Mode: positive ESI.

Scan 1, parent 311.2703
{"peaks": [[311.270, 100, "C18H35N2O2+ (precursor)"], [209.118, 57], [109.101, 53, "C8H13+"], [83.086, 50, "C6H11+"], [237.112, 47], [95.086, 44, "C7H11+"], [81.070, 36, "C6H9+"], [123.117, 31], [73.040, 27, "C2H5N2O+"], [121.101, 24], [294.243, 23, "C18H32NO2+"], [57.070, 22, "C4H9+"], [221.227, 21, "C16H29+"], [69.070, 19, "C5H9+"], [123.081, 19, "C8H11O+"], [107.086, 16, "C8H11+"], [281.259, 15, "C17H33N2O+"], [97.101, 15, "C7H13+"]]}
Interpretation: The ion is C18H35N2O2+. A better scan would help confirm this. Estimated probability 0.91. RT = 4.6 min

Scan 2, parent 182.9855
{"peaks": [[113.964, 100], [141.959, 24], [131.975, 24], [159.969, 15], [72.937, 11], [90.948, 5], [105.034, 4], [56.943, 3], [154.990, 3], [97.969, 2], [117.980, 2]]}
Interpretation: Reads as inorganic or metal-containing ion. Estimated probability 0.80. RT = 4.5 min

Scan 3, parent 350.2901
{"peaks": [[185.154, 100, "C11H21O2+"], [89.060, 70], [95.086, 62, "C7H11+"], [151.097, 60, "C6H15O4+"], [81.070, 60, "C6H9+"], [199.170, 56], [97.065, 55, "C6H9O+"], [69.070, 52, "C5H9+"], [109.101, 52, "C8H13+"], [69.045, 44], [310.235, 43], [123.081, 41, "C8H11O+"], [183.175, 39, "C12H23O+"], [97.101, 38, "C7H13+"], [350.286, 38], [121.101, 33], [67.055, 31, "C5H7+"], [311.270, 29]]}
Interpretation: Ion formula probably C18H40NO5+. Another ion of the same compound would help confirm this. Estimated probability 0.88. RT = 4.8 min

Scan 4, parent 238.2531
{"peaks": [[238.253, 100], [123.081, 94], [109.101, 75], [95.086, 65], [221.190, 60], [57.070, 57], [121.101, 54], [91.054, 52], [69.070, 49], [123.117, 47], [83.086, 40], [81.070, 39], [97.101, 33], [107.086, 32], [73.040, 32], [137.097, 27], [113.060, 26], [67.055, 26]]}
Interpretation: Ion formula probably C16H32N+. This spectrum alone may not be enough to confirm it. RT = 4.5 min

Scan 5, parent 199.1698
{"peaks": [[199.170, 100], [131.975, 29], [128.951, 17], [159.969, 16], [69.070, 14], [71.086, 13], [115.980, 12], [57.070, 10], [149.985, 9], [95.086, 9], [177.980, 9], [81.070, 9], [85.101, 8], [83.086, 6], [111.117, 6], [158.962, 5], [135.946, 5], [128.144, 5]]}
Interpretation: The ion is C12H23O2+. Possibly formed in the source. RT = 4.6 min

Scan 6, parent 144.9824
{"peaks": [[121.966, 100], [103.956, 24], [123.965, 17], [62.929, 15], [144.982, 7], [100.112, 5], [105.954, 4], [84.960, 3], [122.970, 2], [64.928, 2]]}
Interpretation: Reads as inorganic or metal-containing ion. Estimated probability 0.80. RT = 4.5 min

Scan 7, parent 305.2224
{"peaks": [[189.128, 100, "C13H17O+"], [305.223, 88, "C18H29N2O2+ (precursor)"], [57.070, 62, "C4H9+"], [245.190, 54, "C17H25O+"], [133.065, 21, "C9H9O+"], [190.131, 16], [199.170, 11, "C12H23O2+"], [246.194, 11], [73.065, 5, "C4H9O+"], [241.228, 4], [147.081, 3], [58.074, 3]]}
Interpretation: Ion C18H29N2O2+, likely [M+H]+ of C18H28N2O2; structure open. Estimated probability 0.76. RT = 4.4 min

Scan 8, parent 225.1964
{"peaks": [[182.191, 100, "C12H24N+"], [225.196, 66, "C13H25N2O+ (precursor)"], [90.977, 37], [149.133, 34, "C11H17+"], [109.101, 18, "C8H13+"], [183.194, 15], [83.086, 15, "C6H11+"], [95.086, 13, "C7H11+"], [161.970, 12], [126.128, 10, "C8H16N+"], [70.065, 9, "C4H8N+"], [69.070, 9, "C5H9+"], [73.040, 8, "C2H5N2O+"], [55.055, 8, "C4H7+"], [97.101, 7, "C7H13+"], [123.117, 7], [121.102, 7], [107.086, 7, "C8H11+"]]}
Interpretation: Ion C13H25N2O+, likely [M+H]+ of C13H24N2O; structure open. A better scan would help confirm this. Estimated probability 0.86. RT = 4.6 min

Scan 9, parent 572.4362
{"peaks": [[89.060, 100, "C4H9O2+"], [133.086, 69, "C6H13O3+"], [177.113, 18, "C8H17O4+"], [371.227, 17, "C16H35O9+"], [239.149, 7, "C10H23O6+"], [123.081, 6, "C8H11O+"], [283.176, 6, "C12H27O7+"], [134.090, 5], [87.044, 5, "C4H7O2+"], [327.202, 5, "C14H31O8+"], [97.065, 5, "C6H9O+"], [91.892, 4], [90.063, 4], [372.231, 4], [97.101, 3], [139.076, 3], [99.044, 3], [131.070, 2]]}
Interpretation: Ion C28H62NO10+, likely [M+NH4]+ of C28H58O10; structure open. Estimated probability 0.94. RT = 4.4 min.
Structure candidates for C28H58O10 [M+NH4]+, most likely first: 19% CCCCCCCCCCC(O)COCCOCCOCCOCCOCCOCCOCCOCCO | 11% OCCCCCCCCCCCCOCCOCCOCCOCCOCCOCCOCCOCCO (in silico) | 70% none of these

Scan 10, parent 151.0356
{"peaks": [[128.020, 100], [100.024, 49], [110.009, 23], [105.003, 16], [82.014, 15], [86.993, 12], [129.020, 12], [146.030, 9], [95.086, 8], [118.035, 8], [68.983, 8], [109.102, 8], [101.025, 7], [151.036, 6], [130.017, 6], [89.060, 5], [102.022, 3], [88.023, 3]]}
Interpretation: Probably not a sample metabolite as such: magnesium adduct ion, MgC5H7N2O2+. Estimated probability 0.79. RT = 4.7 min

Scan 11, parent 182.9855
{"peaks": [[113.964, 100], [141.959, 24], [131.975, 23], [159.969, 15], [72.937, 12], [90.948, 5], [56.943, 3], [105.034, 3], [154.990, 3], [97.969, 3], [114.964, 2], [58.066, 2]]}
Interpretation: Reads as inorganic or metal-containing ion. Estimated probability 0.80. RT = 4.8 min

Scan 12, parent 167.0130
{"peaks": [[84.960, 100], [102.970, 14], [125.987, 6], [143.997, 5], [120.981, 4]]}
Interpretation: Reads as inorganic or metal-containing ion. Estimated probability 0.80. RT = 4.6 min

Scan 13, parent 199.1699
{"peaks": [[199.170, 100, "C12H23O2+ (precursor)"], [131.975, 56], [95.086, 40, "C7H11+"], [57.070, 35, "C4H9+"], [109.101, 27, "C8H13+"], [128.951, 27], [71.086, 26, "C5H11+"], [159.969, 24], [81.070, 22, "C6H9+"], [85.065, 20, "C5H9O+"], [115.980, 18], [83.086, 15, "C6H11+"], [69.070, 14, "C5H9+"], [71.049, 14, "C4H7O+"], [67.055, 14, "C5H7+"], [123.117, 14], [85.101, 11, "C6H13+"], [158.962, 11]]}
Interpretation: The ion is C12H23O2+. Estimated probability 1.00. RT = 4.4 min

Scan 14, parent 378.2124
{"peaks": [[97.065, 100, "C6H9O+"], [89.060, 99, "C4H9O2+"], [57.034, 97, "C3H5O+"], [99.044, 94, "C5H7O2+"], [151.097, 70, "C6H15O4+"], [85.065, 69, "C5H9O+"], [55.055, 61, "C4H7+"], [123.081, 54, "C8H11O+"], [71.049, 53, "C4H7O+"], [195.123, 48, "C8H19O5+"], [113.060, 47, "C6H9O2+"], [115.076, 46, "C6H11O2+"], [95.086, 46, "C7H11+"], [69.070, 42, "C5H9+"], [59.050, 42, "C3H7O+"], [141.091, 41, "C8H13O2+"], [74.097, 37], [109.101, 36, "C8H13+"]]}
Interpretation: Ion formula probably C17H32NO8+. Estimated probability 0.79. RT = 4.8 min

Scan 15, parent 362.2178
{"peaks": [[99.044, 100, "C5H7O2+"], [97.065, 83, "C6H9O+"], [113.060, 52, "C6H9O2+"], [111.081, 49, "C7H11O+"], [95.086, 42, "C7H11+"], [101.060, 40, "C5H9O2+"], [71.049, 35, "C4H7O+"], [69.070, 35, "C5H9+"], [57.034, 32, "C3H5O+"], [123.081, 30, "C8H11O+"], [90.977, 30], [85.065, 30, "C5H9O+"], [95.016, 28], [67.055, 28, "C5H7+"], [55.055, 28, "C4H7+"], [89.060, 27, "C4H9O2+"], [81.070, 27, "C6H9+"], [109.101, 25, "C8H13+"]]}
Interpretation: Ion C17H32NO7+, likely [M+NH4]+ of C17H28O7; structure open. Estimated probability 0.83. RT = 4.5 min

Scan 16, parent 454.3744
{"peaks": [[89.060, 100, "C4H9O2+"], [133.086, 64, "C6H13O3+"], [239.149, 60, "C10H23O6+"], [327.202, 12], [177.113, 10, "C8H17O4+"], [240.153, 7], [195.123, 5, "C8H19O5+"], [151.097, 5, "C6H15O4+"], [134.090, 3], [87.044, 3], [90.063, 3], [107.070, 2], [69.070, 2]]}
Interpretation: [M+NH4]+ of C23H48O7; a weak lead is CCCCCCCCCCCOCCOCCOCCOCCOCCOCCO or something close to it. Estimated probability 0.53. RT = 4.6 min

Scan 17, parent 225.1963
{"peaks": [[225.196, 100, "C13H25N2O+ (precursor)"], [182.191, 38, "C12H24N+"], [141.103, 15, "C7H13N2O+"], [126.128, 13, "C8H16N+"], [109.101, 11, "C8H13+"], [165.164, 8, "C12H21+"], [95.086, 7, "C7H11+"], [73.040, 7, "C2H5N2O+"], [183.194, 6], [140.107, 6, "C8H14NO+"], [91.054, 6, "C7H7+"], [123.117, 5], [113.071, 3, "C5H9N2O+"], [83.086, 3, "C6H11+"], [169.134, 3, "C9H17N2O+"], [127.087, 3, "C6H11N2O+"], [81.070, 2, "C6H9+"], [69.070, 2, "C5H9+"]]}
Interpretation: Ion C13H25N2O+, likely [M+H]+ of C13H24N2O; structure open. A better scan would help confirm this. Estimated probability 0.88. RT = 4.5 min

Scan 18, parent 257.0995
{"peaks": [[240.097, 100], [257.100, 92, "C10H18NaO6+ (precursor)"], [241.100, 19], [225.073, 12, "C9H14NaO5+"], [211.058, 12, "C8H12NaO5+"], [95.086, 10, "C7H11+"], [109.101, 9, "C8H13+"], [62.060, 7], [81.070, 7, "C6H9+"], [69.070, 7, "C5H9+"], [97.101, 6, "C7H13+"], [83.086, 6, "C6H11+"], [57.070, 6, "C4H9+"], [123.117, 4], [67.055, 4], [240.269, 4], [71.086, 3], [203.180, 3]]}
Interpretation: Ion formula probably C10H18NaO6+. This spectrum alone may not be enough to confirm it. Estimated probability 0.72. RT = 4.9 min

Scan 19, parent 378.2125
{"peaks": [[57.034, 100, "C3H5O+"], [97.065, 77, "C6H9O+"], [99.044, 71, "C5H7O2+"], [123.081, 55, "C8H11O+"], [89.060, 54, "C4H9O2+"], [95.086, 54, "C7H11+"], [74.097, 52], [71.049, 47, "C4H7O+"], [113.060, 44, "C6H9O2+"], [55.055, 44, "C4H7+"], [115.076, 40, "C6H11O2+"], [195.123, 38, "C8H19O5+"], [85.065, 38, "C5H9O+"], [69.070, 35, "C5H9+"], [151.097, 34, "C6H15O4+"], [101.060, 34, "C5H9O2+"], [81.070, 34, "C6H9+"], [67.055, 33, "C5H7+"]]}
Interpretation: Ion formula probably C17H32NO8+. Estimated probability 0.85. RT = 4.6 min

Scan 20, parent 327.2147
{"peaks": [[327.214, 100, "C16H32NaO5+ (precursor)"], [69.070, 14, "C5H9+"], [83.086, 13, "C6H11+"], [98.984, 13], [97.101, 12, "C7H13+"], [57.070, 11, "C4H9+"], [95.086, 9, "C7H11+"], [95.016, 9], [109.101, 8, "C8H13+"], [81.070, 8, "C6H9+"], [111.117, 8, "C8H15+"], [74.097, 7], [71.086, 7, "C5H11+"], [283.238, 7], [55.055, 6, "C4H7+"], [293.211, 6], [88.076, 5], [97.065, 4, "C6H9O+"]]}
Interpretation: Ion formula probably C16H32NaO5+. Another ion of the same compound would help confirm this. Estimated probability 0.71. RT = 4.9 min

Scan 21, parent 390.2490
{"peaks": [[149.024, 100, "C8H5O3+"], [71.086, 17, "C5H11+"], [57.070, 14, "C4H9+"], [95.086, 14, "C7H11+"], [97.065, 12, "C6H9O+"], [74.097, 10, "C4H12N+"], [167.034, 10, "C8H7O4+"], [123.081, 9, "C8H11O+"], [121.101, 9], [83.086, 9, "C6H11+"], [81.070, 9, "C6H9+"], [109.101, 9, "C8H13+"], [113.060, 9, "C6H9O2+"], [99.044, 8, "C5H7O2+"], [111.081, 8, "C7H11O+"], [151.097, 8, "C6H15O4+"], [123.117, 8], [71.049, 7, "C4H7O+"]]}
Interpretation: Ion formula probably C19H36NO7+. Estimated probability 0.60. RT = 4.6 min

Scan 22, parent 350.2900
{"peaks": [[89.060, 100], [151.097, 98, "C6H15O4+"], [107.070, 35, "C4H11O3+"], [123.081, 24, "C8H11O+"], [183.175, 24, "C12H23O+"], [95.086, 22, "C7H11+"], [199.170, 21], [109.101, 19, "C8H13+"], [69.070, 13, "C5H9+"], [90.977, 13], [81.070, 13, "C6H9+"], [133.086, 13], [69.045, 13], [97.101, 12, "C7H13+"], [121.101, 11], [152.100, 11], [107.086, 9, "C8H11+"], [137.096, 9, "C9H13O+"]]}
Interpretation: Ion C18H40NO5+, likely [M+NH4]+ of C18H36O5; structure open. Estimated probability 0.82. RT = 4.6 min

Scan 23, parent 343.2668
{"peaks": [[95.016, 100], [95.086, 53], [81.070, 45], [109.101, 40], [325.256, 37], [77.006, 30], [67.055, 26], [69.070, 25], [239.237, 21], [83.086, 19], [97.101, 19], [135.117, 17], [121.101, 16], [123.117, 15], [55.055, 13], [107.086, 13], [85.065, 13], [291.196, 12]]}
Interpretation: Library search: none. Ranked ion formulas (unconfirmed): C20H39O2S+ (score 0.61, explains 96%). If C20H39O2S+: fragment formulas: 325.256 C20H37OS+, 239.237 C16H31O+, 135.117 C10H15+, 109.101 C8H13+, 107.086 C8H11+, 97.101 C7H13+, 95.086 C7H11+, 95.016 C2H7O2S+, 85.065 C5H9O+, 83.086 C6H11+, 81.070 C6H9+, 77.006 C2H5OS+, 69.070 C5H9+, 67.055 C5H7+, 55.055 C4H7+. Losses from the precursor: H2O to 325.256. RT = 4.7 min

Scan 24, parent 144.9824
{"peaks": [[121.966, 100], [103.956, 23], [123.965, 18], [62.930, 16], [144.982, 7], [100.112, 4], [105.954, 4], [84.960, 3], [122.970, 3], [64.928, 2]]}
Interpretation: Reads as inorganic or metal-containing ion. Estimated probability 0.80. RT = 4.7 min

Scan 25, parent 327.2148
{"peaks": [[98.984, 100], [327.214, 35, "C16H32NaO5+ (precursor)"], [174.992, 14], [95.086, 7, "C7H11+"], [73.040, 7], [297.290, 7], [109.101, 5, "C8H13+"], [81.070, 4], [83.086, 4], [283.238, 4], [123.117, 3], [95.016, 3], [69.070, 3], [266.212, 3], [97.101, 3], [309.291, 3], [176.990, 3], [293.211, 3]]}
Interpretation: Ion formula probably C16H32NaO5+. Another ion of the same compound would help confirm this. Estimated probability 0.62. RT = 4.7 min

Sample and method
Instrument: Q Exactive
Study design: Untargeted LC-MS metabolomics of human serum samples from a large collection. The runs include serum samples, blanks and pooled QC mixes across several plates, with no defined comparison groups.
Sample metadata: run type: blank
Dataset: U19 T1000 Serum Untargeted Metabolomics
Tags: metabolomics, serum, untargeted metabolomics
